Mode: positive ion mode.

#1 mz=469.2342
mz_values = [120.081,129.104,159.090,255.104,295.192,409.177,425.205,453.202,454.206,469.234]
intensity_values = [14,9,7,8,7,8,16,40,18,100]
ann = ["C8H10N+","C6H13N2O+","C10H11N2+","","C18H23N4+","C24H21N6O+ (C3H8O lost)","C25H25N6O+ (C2H4O lost)","C26H25N6O2+ (CH4 lost)","","C27H29N6O2+ (precursor)"]
[M+H]+ of C27H28N6O2, probably COc1ccc(-c2nc3ccc(-c4nc5ccc(N6CCN(C)CC6)cc5[nH]4)cc3[nH]2)cc1OC. Estimated probability 0.79. Observed at 4.8 min.
Possible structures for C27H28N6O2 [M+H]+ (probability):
- COc1ccc(-c2nc3ccc(-c4nc5ccc(N6CCN(C)CC6)cc5[nH]4)cc3[nH]2)cc1OC (79%)
- other (21%)

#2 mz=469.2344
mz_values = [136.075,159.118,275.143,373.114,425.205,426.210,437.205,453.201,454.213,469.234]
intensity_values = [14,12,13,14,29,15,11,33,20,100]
ann = ["C8H10NO+","C12H15+","C20H19O+","","C25H25N6O+ (C2H4O lost)","","C26H25N6O+ (CH4O lost)","C26H25N6O2+ (CH4 lost)","","C27H29N6O2+ (precursor)"]
[M+H]+ of C27H28N6O2, probably COc1ccc(-c2nc3ccc(-c4nc5ccc(N6CCN(C)CC6)cc5[nH]4)cc3[nH]2)cc1OC. Estimated probability 0.79. Observed at 4.9 min.
Possible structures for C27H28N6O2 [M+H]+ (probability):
- COc1ccc(-c2nc3ccc(-c4nc5ccc(N6CCN(C)CC6)cc5[nH]4)cc3[nH]2)cc1OC (79%)
- other (21%)

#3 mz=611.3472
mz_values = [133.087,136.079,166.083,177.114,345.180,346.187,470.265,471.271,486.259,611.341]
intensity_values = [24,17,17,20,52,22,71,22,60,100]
Candidate ion formulas, none certain: C30H51N4O7S+, score 0.16. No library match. Observed at 4.9 min.

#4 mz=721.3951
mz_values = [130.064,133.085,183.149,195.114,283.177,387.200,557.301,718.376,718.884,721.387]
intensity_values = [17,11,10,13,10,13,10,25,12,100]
Formula: undetermined. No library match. Observed at 5.1 min.

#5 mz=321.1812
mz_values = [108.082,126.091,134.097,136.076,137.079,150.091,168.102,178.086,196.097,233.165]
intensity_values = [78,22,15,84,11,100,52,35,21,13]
ann = ["C7H10N+","C7H12NO+","C9H12N+","C8H10NO+","","C9H12NO+","C9H14NO2+","C10H12NO2+","C10H14NO3+","C14H21N2O+ (C3H4O3 lost)"]
C17H25N2O4+; most likely C17H24N2O4 as [M+H]+. No structure assigned. Estimated probability 0.88. Observed at 5.1 min.

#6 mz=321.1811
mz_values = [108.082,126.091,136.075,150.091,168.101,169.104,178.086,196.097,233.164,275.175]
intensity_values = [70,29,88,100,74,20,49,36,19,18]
ann = ["C7H10N+","C7H12NO+","C8H10NO+","C9H12NO+","C9H14NO2+","","C10H12NO2+","C10H14NO3+","C14H21N2O+ (C3H4O3 lost)","C16H23N2O2+ (CH2O2 lost)"]
C17H25N2O4+; most likely C17H24N2O4 as [M+H]+. No structure assigned. Estimated probability 0.87. Observed at 5.1 min.

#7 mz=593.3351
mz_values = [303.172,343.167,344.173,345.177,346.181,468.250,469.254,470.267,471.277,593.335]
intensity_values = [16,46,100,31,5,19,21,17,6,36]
C33H45N4O6+; most likely C33H44N4O6 as [M+H]+. No structure assigned. Estimated probability 0.83. Observed at 5.4 min.
Possible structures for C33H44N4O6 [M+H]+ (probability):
- CCC1=C(C)C(=O)NC1CC1=NC(=Cc2[nH]c(CC3NC(=O)C(CC)C3C)c(C)c2CCC(=O)O)C(CCC(=O)O)=C1C (in silico) (12%)
- CCC=C(C)C(Cc1[nH]c(C=C2N=C(CC3NC(=O)C(C)=C3CC)C(C)=C2CCC(=O)O)c(CCC(=O)O)c1C)NC=O (4%)
- other (84%)

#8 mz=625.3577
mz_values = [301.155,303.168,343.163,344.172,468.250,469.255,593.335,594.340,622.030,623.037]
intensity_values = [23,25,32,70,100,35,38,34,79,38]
ann = ["C17H21N2O3+","","","","","","C33H45N4O6+ (CH4O lost)","","",""]
C34H49N4O7+; most likely C34H48N4O7 as [M+H]+. No structure assigned. Estimated probability 0.87. Observed at 5.6 min.

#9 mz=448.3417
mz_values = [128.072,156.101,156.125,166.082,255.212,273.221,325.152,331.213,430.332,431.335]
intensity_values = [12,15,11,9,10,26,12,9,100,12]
ann = ["C6H10NO2+","C8H14NO2+","","","C19H27+","C19H29O+","","","C27H44NO3+ (H2O lost)",""]
Best ion formula, uncertain: C27H46NO4+. Likely class: Steroids and steroid derivatives. Estimated probability 0.80. Observed at 5.7 min.

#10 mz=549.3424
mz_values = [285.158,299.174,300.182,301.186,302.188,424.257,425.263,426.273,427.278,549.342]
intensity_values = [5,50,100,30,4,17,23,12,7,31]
ann = ["","","","","","C25H34N3O3+","C29H33N2O+","C25H36N3O3+","C29H35N2O+","C32H45N4O4+ (precursor)"]
C32H45N4O4+; most likely C32H44N4O4 as [M+H]+. No structure assigned. Likely class: Tetrapyrroles and derivatives. A better scan would help confirm this. Estimated probability 0.86. Observed at 6.1 min.

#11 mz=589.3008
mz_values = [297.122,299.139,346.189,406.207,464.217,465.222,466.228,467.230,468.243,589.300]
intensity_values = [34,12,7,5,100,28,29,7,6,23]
ann = ["","C17H19N2O3+","","","C26H30N3O5+","","C27H32NO6+","","C27H34NO6+","C33H41N4O6+ (precursor)"]
C33H41N4O6+; most likely C33H40N4O6 as [M+H]+. No structure assigned. Likely class: Tetrapyrroles and derivatives. Estimated probability 0.74. Observed at 6.1 min.
Possible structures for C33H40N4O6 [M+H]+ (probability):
- CCC1=C(C)C(C=c2[nH]c(=Cc3[nH]c(CC4NC(=O)C(C)=C4CC)c(C)c3CCC(=O)O)c(CCC(=O)O)c2C)=NC1=O (44%)
- other (56%)

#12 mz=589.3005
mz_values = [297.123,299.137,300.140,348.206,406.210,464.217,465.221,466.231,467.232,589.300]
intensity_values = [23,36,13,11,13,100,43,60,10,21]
ann = ["","","","C22H26N3O+","C24H28N3O3+","","","C26H32N3O5+","","C33H41N4O6+ (precursor)"]
C33H41N4O6+; most likely C33H40N4O6 as [M+H]+. No structure assigned. Estimated probability 0.74. Observed at 6.1 min.
Possible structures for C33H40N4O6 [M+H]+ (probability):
- CCC1=C(C)C(C=c2[nH]c(=Cc3[nH]c(CC4NC(=O)C(C)=C4CC)c(C)c3CCC(=O)O)c(CCC(=O)O)c2C)=NC1=O (44%)
- other (56%)

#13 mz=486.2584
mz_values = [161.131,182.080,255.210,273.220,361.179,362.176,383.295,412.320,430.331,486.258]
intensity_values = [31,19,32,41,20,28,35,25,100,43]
ann = ["C12H17+","C9H12NO3+","","","","C23H24NO3+","","","","C26H36N3O6+ (precursor)"]
C26H36N3O6+; most likely C26H35N3O6 as [M+H]+. No structure assigned. A better scan would help confirm this. Estimated probability 0.71. Observed at 6.2 min.

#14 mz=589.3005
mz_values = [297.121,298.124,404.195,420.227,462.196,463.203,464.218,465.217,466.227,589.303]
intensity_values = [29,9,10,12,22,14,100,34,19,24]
ann = ["","","C24H26N3O3+","C25H30N3O3+","C27H28NO6+","","","","C27H32NO6+","C33H41N4O6+ (precursor)"]
C33H41N4O6+; most likely C33H40N4O6 as [M+H]+. No structure assigned. Likely class: Tetrapyrroles and derivatives. Estimated probability 0.78. Observed at 6.3 min.
Possible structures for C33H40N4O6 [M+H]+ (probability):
- CCC1=C(C)C(C=c2[nH]c(=Cc3[nH]c(CC4NC(=O)C(C)=C4CC)c(C)c3CCC(=O)O)c(CCC(=O)O)c2C)=NC1=O (47%)
- other (53%)

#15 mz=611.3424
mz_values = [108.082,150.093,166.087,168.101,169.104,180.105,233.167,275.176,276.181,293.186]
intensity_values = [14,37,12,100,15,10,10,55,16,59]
ann = ["C7H10N+","C9H12NO+","C9H12NO2+","","","","C14H21N2O+","C16H23N2O2+","","C16H25N2O3+"]
C33H47N4O7+; most likely C33H46N4O7 as [M+H]+. No structure assigned. Likely class: Tetrapyrroles and derivatives. Estimated probability 0.80. Observed at 6.4 min.

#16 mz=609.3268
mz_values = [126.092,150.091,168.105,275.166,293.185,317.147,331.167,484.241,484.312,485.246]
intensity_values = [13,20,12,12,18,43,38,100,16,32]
ann = ["C7H12NO+","C9H12NO+","","C17H23O3+","","","","C26H34N3O6+","",""]
C33H45N4O7+; most likely C33H44N4O7 as [M+H]+. No structure assigned. A better scan would help confirm this. Estimated probability 0.85. Observed at 6.7 min.
Possible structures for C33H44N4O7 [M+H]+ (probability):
- CCC1=C(C)C(Cc2[nH]c(Cc3[nH]c(CC4NC(=O)C(C)=C4CCO)c(C)c3CCC(=O)O)c(CCC(=O)O)c2C)NC1=O (11%)
- other (89%)

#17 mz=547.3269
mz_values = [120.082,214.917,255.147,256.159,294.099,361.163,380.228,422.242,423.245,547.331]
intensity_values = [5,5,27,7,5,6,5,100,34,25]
ann = ["C8H10N+","","","","","C21H21N4O2+","","C25H32N3O3+","","C32H43N4O4+ (precursor)"]
C32H43N4O4+; most likely C32H42N4O4 as [M+H]+. No structure assigned. A better scan would help confirm this. Estimated probability 0.74. Observed at 6.9 min.

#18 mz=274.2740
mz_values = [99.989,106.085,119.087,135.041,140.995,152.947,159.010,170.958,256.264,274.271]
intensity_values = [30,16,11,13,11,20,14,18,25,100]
Best ion formula, uncertain: C16H36NO2+. Observed at 7.0 min.

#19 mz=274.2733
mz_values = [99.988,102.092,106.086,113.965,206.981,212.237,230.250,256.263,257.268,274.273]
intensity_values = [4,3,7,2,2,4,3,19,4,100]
ann = ["","C5H12NO+","C4H12NO2+","","","C14H30N+ (C2H6O2 lost)","C14H32NO+ (C2H4O lost)","C16H34NO+ (H2O lost)","","C16H36NO2+ (precursor)"]
Best ion formula, uncertain: C16H36NO2+. Estimated probability 0.89. Observed at 7.0 min.
Possible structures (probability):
- Lauryldiethanolamine, CCCCCCCCCCCCN(CCO)CCO as [M+H]+ (7%)
- Palmitic acid, CCCCCCCCCCCCCCCC(=O)O as [M+NH4]+ (5%)
- other (88%)

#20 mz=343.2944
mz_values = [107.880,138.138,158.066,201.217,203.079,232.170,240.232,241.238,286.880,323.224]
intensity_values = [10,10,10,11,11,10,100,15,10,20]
ann = ["","","","","","","C15H30NO+","","",""]
Best ion formula, uncertain: C19H39N2O3+. Likely class: Carboxylic acids and derivatives. Estimated probability 0.88. Observed at 7.1 min.

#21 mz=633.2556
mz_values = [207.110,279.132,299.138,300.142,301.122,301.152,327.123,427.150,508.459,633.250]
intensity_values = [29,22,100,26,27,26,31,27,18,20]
ann = ["C6H15N4O4+","","","","","","","","","C33H37N4O9+ (precursor)"]
Best ion formula, uncertain: C33H37N4O9+. The call may need more than this one scan. Estimated probability 0.61. Observed at 7.3 min.

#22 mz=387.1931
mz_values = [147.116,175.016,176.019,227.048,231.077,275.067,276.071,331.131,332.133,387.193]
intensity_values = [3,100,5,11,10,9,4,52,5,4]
ann = ["","C6H8O4P+","","C10H12O4P+","C10H16O4P+","C11H16O6P+","","C15H24O6P+ (C4H8 lost)","","C19H32O6P+ (precursor)"]
Best ion formula, uncertain: C19H32O6P+. Estimated probability 0.66. Observed at 7.9 min.
Possible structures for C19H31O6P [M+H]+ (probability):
- CC(C)(C)c1ccc(OP2(=O)OCC(CO)(CO)CO2)c(C(C)(C)C)c1 (in silico) (18%)
- other (82%)

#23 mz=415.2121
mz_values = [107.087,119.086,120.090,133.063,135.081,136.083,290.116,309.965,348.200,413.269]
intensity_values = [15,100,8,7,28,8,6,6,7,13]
ann = ["C8H11+","C9H11+","","","C9H11O+","","","","",""]
C24H31O6+; most likely C24H30O6 as [M+H]+. No structure assigned. Estimated probability 0.77. Observed at 7.9 min.

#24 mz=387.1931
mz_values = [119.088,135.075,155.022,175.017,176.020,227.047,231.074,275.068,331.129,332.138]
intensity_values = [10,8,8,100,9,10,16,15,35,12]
ann = ["","C4H11N2O3+","","","","C12H7N2O3+","C12H11N2O3+","C13H11N2O5+","C17H19N2O5+ (C4H8 lost)",""]
Best ion formula, uncertain: C21H27N2O5+. A better scan would help confirm this. Estimated probability 0.57. Observed at 8.0 min.

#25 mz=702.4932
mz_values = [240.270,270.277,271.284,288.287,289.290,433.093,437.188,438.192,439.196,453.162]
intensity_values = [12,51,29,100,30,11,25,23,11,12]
Candidate ion formulas, none certain: C41H68NO8+, score 0.13. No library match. Observed at 8.1 min.

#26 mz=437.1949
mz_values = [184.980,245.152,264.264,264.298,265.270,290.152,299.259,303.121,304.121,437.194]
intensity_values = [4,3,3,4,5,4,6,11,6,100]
Best ion formula, uncertain: C24H30NaO6+. A better scan would help confirm this. Observed at 8.8 min.

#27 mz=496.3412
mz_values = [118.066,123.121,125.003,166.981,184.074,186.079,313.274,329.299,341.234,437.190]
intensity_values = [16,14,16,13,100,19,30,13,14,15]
ann = ["C8H8N+","","","","","","C19H37O3+","","",""]
The ion is C24H51NO7P+. A better scan would help confirm this. Estimated probability 0.94. Observed at 9.0 min.

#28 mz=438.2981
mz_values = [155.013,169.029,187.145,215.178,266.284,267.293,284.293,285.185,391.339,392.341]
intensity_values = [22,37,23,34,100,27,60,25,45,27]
The ion is C21H45NO6P+. A better scan would help confirm this. Observed at 9.4 min.

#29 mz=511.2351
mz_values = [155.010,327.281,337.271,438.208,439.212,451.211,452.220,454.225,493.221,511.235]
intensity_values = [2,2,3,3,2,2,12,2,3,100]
Best ion formula, uncertain: C27H36NaO8+. A better scan would help confirm this. Observed at 9.5 min.

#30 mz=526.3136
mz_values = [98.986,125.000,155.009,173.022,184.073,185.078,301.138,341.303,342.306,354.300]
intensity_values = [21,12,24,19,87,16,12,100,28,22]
ann = ["H4O4P+","C2H6O4P+","C3H8O5P+","","C5H15NO4P+","","","C21H41O3+","","C21H40NO3+"]
Tentatively the lipid LPS 18:0 (C24H48NO9P, [M+H]+). Estimated probability 0.54. Observed at 10.2 min.

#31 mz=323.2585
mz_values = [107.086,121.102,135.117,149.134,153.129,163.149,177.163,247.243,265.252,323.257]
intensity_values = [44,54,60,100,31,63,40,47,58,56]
ann = ["C8H11+","C9H13+","C10H15+","","C10H17O+","C12H19+","C13H21+","C18H31+ (C2H4O3 lost)","C18H33O+ (C2H2O2 lost)","C20H35O3+ (precursor)"]
Best ion formula, uncertain: C20H35O3+. A better scan would help confirm this. Estimated probability 0.89. Observed at 10.3 min.

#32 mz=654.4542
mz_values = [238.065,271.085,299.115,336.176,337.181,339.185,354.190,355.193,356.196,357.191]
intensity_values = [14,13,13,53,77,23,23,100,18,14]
Candidate ion formulas, none certain: C36H64NO9+, score 0.10. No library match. Observed at 10.6 min.

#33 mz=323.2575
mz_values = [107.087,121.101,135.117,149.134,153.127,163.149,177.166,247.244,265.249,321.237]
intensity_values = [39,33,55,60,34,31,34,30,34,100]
ann = ["C8H11+","C9H13+","C10H15+","C11H17+","C10H17O+","C12H19+","C13H21+","C18H31+ (C2H4O3 lost)","",""]
Best ion formula, uncertain: C20H35O3+. Estimated probability 0.86. Observed at 10.6 min.

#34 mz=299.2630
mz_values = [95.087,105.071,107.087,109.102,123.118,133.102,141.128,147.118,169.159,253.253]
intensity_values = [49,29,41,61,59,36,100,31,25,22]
Small ions: 95.087 C7H11+. Formula: undetermined. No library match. Observed at 10.7 min.

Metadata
Organism: Homo sapiens
MS platform: maXis
Study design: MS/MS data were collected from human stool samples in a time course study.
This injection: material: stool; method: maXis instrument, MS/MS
Title: Human Stool Study from Human Stool
Tags: Human, Time Course, Stool
